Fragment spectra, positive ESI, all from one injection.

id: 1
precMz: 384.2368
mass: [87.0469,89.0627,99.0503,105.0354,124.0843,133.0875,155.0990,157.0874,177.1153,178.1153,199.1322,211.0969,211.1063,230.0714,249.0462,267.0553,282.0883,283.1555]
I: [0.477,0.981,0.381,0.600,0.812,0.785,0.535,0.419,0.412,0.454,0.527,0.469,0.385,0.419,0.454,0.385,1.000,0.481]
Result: Ion formula probably C18H35NNaO6+. Another ion of the same compound would help confirm this. RT 193 s.

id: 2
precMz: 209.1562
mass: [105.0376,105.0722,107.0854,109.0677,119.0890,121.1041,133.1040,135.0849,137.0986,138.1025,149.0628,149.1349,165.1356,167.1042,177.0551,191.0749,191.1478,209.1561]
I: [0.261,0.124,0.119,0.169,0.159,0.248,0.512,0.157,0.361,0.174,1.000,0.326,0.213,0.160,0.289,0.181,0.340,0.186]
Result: Ion formula probably C13H21O2+. RT 179 s.

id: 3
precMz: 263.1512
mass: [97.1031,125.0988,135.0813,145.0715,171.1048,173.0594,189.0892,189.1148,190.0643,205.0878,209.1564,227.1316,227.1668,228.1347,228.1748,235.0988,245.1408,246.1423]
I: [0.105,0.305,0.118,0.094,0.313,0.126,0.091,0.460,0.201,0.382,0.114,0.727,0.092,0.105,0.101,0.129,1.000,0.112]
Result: Ion formula probably C12H23O6+. Another ion of the same compound would help confirm this. RT 182 s.
Peak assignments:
- 245.1408 C12H21O5+ (H2O lost)
- 227.1316 C12H19O4+ (2 H2O lost)
- 189.1148 C9H17O4+ (C3H6O2 lost)
- 171.1048 C9H15O3+ (C3H8O3 lost)
- 135.0813 C9H11O+ (C3H12O5 lost)
- 125.0988 C8H13O+ (C4H10O5 lost)
- 97.1031 C7H13+ (C5H10O6 lost)

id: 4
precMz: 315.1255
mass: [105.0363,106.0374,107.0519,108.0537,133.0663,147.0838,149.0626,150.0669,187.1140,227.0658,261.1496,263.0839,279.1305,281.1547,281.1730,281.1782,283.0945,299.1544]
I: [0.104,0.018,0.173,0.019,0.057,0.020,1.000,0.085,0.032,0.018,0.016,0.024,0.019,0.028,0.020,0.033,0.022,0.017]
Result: Tentatively Diethylene glycol dibenzoate, O=C(OCCOCCOC(=O)c1ccccc1)c1ccccc1 (C18H18O5, [M+H]+). This scan alone may not settle the call. RT 188 s.
Ranked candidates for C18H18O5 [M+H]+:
- Diethylene glycol dibenzoate, O=C(OCCOCCOC(=O)c1ccccc1)c1ccccc1 50%
- other 50%
Peak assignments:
- 149.0626 C9H9O2+ (C9H10O3 lost)
- 133.0663 C9H9O+ (C9H10O4 lost)

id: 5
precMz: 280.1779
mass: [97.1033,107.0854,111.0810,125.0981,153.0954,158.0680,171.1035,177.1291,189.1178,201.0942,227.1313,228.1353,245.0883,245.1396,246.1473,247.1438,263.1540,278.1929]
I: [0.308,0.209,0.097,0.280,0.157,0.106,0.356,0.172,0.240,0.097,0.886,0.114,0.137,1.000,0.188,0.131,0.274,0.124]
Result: Ion formula probably C12H26NO6+. RT 180 s.
Peak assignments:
- 263.1540 C12H23O6+ (NH3 lost)
- 245.1396 C12H21O5+ (H2O + NH3 lost)
- 227.1313 C12H19O4+ (2 H2O + NH3 lost)
- 171.1035 C9H15O3+ (C3H11NO3 lost)
- 125.0981 C8H13O+ (C4H13NO5 lost)
- 111.0810 C7H11O+ (C5H15NO5 lost)
- 107.0854 C8H11+ (C4H15NO6 lost)
- 97.1033 C7H13+ (C5H13NO6 lost)

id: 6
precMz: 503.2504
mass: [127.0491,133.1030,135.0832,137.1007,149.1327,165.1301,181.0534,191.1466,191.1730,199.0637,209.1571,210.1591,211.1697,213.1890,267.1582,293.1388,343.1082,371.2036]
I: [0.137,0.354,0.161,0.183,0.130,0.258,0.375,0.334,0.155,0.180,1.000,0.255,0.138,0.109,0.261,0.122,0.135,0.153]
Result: C24H39O11+; most likely C24H38O11 as [M+H]+. No structure assigned. RT 173 s.
Peak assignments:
- 343.1082 C15H19O9+ (C9H20O2 lost)
- 293.1388 C16H21O5+
- 213.1890 C13H25O2+
- 211.1697 C13H23O2+
- 209.1571 C13H21O2+
- 199.0637 C9H11O5+
- 191.1466 C13H19O+
- 165.1301 C11H17O+
- 149.1327 C11H17+
- 135.0832 C9H11O+
- 133.1030 C10H13+

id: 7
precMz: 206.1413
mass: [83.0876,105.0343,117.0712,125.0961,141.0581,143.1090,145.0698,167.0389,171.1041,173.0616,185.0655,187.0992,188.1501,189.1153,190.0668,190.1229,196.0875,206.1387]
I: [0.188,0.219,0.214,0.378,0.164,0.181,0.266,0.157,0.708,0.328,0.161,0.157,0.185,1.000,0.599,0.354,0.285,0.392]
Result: Ion formula C9H20NO4+; adduct and structure open. This scan alone may not settle the call. RT 186 s.

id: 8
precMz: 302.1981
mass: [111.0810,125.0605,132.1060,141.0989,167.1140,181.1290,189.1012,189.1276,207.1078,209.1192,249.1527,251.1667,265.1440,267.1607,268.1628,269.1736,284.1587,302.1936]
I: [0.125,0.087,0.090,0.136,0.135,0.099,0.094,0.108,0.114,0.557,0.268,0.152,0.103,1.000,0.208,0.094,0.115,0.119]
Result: Ion formula probably C15H28NO5+. RT 182 s.
Peak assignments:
- 267.1607 C15H23O4+ (H2O + NH3 lost)
- 249.1527 C15H21O3+ (2 H2O + NH3 lost)
- 209.1192 C12H17O3+ (C3H11NO2 lost)
- 189.1276 C13H17O+ (C2H11NO4 lost)
- 125.0605 C7H9O2+ (C8H19NO3 lost)
- 111.0810 C7H11O+ (C8H17NO4 lost)

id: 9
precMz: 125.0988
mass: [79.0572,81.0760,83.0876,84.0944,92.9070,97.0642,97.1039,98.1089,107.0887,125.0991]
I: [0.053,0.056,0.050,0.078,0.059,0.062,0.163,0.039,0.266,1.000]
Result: Mass differences fit H2O to 107.0887, CO to 97.1039, C2H2O to 83.0876, C2H6O to 79.0572. By mass alone: 83.0876 C6H11+. RT 185 s.

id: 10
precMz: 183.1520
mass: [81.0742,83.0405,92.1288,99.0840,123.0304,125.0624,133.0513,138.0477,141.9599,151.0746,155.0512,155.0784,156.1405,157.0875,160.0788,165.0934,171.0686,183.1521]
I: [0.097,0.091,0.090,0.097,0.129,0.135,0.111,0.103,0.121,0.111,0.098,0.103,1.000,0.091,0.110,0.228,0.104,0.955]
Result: Ion formula C10H19N2O+; adduct and structure open. This scan alone may not settle the call. RT 189 s.

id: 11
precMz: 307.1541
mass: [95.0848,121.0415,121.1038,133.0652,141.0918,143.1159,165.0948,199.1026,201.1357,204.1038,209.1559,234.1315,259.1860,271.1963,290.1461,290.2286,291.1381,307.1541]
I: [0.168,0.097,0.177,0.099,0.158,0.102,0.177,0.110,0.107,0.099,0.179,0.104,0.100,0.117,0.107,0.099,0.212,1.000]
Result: Ion formula probably C15H24NaO5+. Another ion of the same compound would help confirm this. RT 192 s.

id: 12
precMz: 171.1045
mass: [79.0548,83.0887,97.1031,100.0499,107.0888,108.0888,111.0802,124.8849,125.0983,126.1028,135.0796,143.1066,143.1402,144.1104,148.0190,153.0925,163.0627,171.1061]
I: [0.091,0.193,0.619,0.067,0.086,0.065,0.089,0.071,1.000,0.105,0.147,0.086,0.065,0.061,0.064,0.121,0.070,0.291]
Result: Ion formula C9H15O3+; adduct and structure open. This scan alone may not settle the call. RT 187 s.
Ranked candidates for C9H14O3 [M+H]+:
- 3-butyl-3-methyloxolane-2,5-dione, CCCCC1(C)CC(=O)OC1=O 5%
- 3,3,4,4-tetramethyloxane-2,6-dione, CC1(C)CC(=O)OC(=O)C1(C)C 4%
- 3-methyl-3-propyloxane-2,6-dione, CCCC1(C)CCC(=O)OC1=O 3%
- other 88%
Peak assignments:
- 153.0925 C9H13O2+ (H2O lost)
- 143.1066 C8H15O2+ (CO lost)
- 125.0983 C8H13O+ (CH2O2 lost)
- 111.0802 C7H11O+ (C2H4O2 lost)
- 97.1031 C7H13+ (C2H2O3 lost)
- 79.0548 C6H7+ (C3H8O3 lost)

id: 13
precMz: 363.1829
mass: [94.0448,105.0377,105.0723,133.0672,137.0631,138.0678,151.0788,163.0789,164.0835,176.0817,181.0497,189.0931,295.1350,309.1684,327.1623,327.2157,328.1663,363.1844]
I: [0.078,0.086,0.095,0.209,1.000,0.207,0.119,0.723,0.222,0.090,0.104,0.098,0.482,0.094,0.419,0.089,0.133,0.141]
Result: C20H27O6+; most likely C20H26O6 as [M+H]+. No structure assigned. RT 178 s.

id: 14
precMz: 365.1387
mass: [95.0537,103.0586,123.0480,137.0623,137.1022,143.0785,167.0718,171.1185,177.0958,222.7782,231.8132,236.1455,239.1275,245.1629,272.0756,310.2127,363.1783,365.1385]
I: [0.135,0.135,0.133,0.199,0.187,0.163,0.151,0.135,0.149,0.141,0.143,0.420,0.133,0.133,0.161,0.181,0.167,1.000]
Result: Ion formula probably C20H22NaO5+. Another ion of the same compound would help confirm this. Some main peaks are unassigned, so the spectrum may be mixed. RT 182 s.

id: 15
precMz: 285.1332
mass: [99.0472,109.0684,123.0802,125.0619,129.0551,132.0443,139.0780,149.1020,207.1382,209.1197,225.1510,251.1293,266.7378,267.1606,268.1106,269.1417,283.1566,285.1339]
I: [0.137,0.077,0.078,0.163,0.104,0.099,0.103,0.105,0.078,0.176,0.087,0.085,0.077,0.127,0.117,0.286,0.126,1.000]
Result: Ion formula C12H22NaO6+; adduct and structure open. Another ion of the same compound would help confirm this. RT 180 s.

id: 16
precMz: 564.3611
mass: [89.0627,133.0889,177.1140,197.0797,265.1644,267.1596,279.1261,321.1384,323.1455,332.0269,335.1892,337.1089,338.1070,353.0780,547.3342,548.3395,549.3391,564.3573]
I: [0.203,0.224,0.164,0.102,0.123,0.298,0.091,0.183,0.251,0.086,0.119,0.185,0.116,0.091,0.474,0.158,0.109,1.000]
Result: Ion formula C24H54NO13+; adduct and structure open. This scan alone may not settle the call. RT 173 s.

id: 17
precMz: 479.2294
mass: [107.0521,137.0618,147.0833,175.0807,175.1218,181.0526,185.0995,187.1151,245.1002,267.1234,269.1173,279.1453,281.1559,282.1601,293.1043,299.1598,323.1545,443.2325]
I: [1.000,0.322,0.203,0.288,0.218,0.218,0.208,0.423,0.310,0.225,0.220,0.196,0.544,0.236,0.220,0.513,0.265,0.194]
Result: Ion formula probably C25H35O9+. RT 191 s.

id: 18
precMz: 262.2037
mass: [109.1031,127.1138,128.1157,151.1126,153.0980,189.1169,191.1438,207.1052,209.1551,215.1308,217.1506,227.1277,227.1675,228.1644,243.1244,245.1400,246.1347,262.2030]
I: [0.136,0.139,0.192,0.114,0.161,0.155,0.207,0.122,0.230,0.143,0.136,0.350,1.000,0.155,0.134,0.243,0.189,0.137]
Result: Ion formula probably C13H28NO4+. Some main peaks are unassigned, so the spectrum may be mixed. RT 175 s.

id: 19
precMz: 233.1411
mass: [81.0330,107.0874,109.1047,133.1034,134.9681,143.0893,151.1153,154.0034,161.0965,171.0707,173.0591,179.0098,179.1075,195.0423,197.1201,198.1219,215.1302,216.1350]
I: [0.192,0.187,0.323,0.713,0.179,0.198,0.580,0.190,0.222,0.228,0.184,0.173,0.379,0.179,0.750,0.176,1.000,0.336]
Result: Ion formula C11H21O5+; adduct and structure open. This scan alone may not settle the call. Some main peaks are unassigned, so the spectrum may be mixed. RT 182 s.

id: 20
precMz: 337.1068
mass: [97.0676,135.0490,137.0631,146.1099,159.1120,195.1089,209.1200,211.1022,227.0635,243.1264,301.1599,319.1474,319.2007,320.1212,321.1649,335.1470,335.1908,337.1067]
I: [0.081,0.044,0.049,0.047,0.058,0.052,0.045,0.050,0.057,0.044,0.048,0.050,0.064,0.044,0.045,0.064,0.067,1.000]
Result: Ion formula probably C18H18NaO5+. This scan alone may not settle the call. RT 186 s.

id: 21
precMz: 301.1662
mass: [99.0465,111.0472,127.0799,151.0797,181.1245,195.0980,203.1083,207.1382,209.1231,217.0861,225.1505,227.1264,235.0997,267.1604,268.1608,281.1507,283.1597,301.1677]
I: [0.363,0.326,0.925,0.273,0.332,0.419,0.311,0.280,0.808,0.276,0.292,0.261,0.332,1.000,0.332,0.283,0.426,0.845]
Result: Ion formula probably C15H25O6+. Another ion of the same compound would help confirm this. Some main peaks are unassigned, so the spectrum may be mixed. RT 192 s.

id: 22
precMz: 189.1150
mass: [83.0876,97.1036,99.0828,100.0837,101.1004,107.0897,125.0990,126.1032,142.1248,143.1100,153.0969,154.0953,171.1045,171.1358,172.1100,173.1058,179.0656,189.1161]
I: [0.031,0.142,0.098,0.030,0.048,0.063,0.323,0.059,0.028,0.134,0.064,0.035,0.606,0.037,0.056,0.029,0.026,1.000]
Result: Mass differences fit H2O to 171.1045, CH2O2 to 143.1100, CH2O2 + H2O to 125.0990. By mass alone: 99.0828 C6H11O+, 97.1036 C7H13+, 83.0876 C6H11+. RT 187 s.

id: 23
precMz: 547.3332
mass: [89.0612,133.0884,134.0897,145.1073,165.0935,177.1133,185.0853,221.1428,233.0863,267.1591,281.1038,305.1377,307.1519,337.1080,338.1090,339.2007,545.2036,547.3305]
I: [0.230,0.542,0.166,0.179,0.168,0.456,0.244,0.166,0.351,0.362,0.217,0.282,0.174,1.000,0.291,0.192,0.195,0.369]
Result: Ion formula C24H51O13+; adduct and structure open. This scan alone may not settle the call. Some main peaks are unassigned, so the spectrum may be mixed. RT 174 s.

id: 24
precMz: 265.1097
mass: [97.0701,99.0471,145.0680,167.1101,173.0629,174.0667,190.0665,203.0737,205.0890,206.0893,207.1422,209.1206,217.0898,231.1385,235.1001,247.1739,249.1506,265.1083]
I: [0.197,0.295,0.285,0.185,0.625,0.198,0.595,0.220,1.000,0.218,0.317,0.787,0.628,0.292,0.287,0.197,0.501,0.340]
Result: Ion formula probably C14H17O5+. This scan alone may not settle the call. RT 186 s.

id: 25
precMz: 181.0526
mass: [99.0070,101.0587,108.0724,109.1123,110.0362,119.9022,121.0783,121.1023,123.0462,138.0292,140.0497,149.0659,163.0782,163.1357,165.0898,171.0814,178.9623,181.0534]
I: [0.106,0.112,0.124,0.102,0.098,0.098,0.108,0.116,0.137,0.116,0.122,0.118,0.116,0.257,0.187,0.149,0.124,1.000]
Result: No annotation. RT 176 s.

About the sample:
Sample origin: Homo sapiens
MS platform: maXis
Preparation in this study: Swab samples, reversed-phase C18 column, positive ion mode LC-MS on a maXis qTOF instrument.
Sample metadata: material: skin swab, chest; method: C18 column, positive mode, maXis
Project: Surferbiome Morocco
